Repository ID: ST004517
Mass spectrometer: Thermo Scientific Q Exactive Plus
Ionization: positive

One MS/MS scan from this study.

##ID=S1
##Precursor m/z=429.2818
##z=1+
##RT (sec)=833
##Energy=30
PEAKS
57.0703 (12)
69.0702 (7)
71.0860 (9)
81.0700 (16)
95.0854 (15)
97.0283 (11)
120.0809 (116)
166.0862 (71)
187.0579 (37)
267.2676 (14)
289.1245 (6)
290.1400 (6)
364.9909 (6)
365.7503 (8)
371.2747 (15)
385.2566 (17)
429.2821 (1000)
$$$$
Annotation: Low-mass fragments fit 120.0809 C8H10N+, 97.0283 C5H5O2+, 95.0854 C7H11+, 81.0700 C6H9+, 71.0860 C5H11+, 69.0702 C5H9+, 57.0703 C4H9+.
